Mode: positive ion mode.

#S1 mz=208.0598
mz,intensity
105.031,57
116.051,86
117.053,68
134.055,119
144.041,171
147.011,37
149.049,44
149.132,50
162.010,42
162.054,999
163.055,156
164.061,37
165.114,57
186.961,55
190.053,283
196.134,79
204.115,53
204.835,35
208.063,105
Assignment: Best ion formula, uncertain: C10H10NO4+. This scan alone may not settle the call. RT = 1.6 min.
Assigned peaks: 208.063 C10H10NO4+ precursor; 162.054 C9H8NO2+ (loss of CH2O2); 116.051 C8H6N+ (loss of C2H4O4)

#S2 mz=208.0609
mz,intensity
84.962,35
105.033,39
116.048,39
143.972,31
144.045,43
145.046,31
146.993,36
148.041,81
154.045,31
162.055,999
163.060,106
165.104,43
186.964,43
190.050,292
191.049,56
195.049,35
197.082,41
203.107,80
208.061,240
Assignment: Ion C10H10NO4+, likely [M+H]+ of C10H9NO4; structure open. This scan alone may not settle the call. RT = 1.6 min.
Assigned peaks: 208.061 C10H10NO4+ precursor; 190.050 C10H8NO3+ (loss of H2O); 162.055 C9H8NO2+ (loss of CH2O2); 144.045 C9H6NO+ (loss of CH2O2 + H2O)

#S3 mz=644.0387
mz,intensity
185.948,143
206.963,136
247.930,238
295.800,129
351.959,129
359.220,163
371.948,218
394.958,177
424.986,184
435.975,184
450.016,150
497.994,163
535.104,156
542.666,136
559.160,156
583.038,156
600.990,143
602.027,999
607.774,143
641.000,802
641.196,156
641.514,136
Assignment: Best ion formula, uncertain: C32H23BrNO7S+. RT = 1.8 min

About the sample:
Organism or sample type: Homo sapiens
Acquired on: impact
Preparation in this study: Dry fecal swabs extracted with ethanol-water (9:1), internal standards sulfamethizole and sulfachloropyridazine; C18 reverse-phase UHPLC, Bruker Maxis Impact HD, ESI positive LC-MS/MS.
Time: day 24
Clinical group: healthy
Material: feces
Extract: ethanol-water (9:1)
Method: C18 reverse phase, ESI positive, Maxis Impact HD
Title: Malawi Legume Study
Tags: Stool, metabolomics
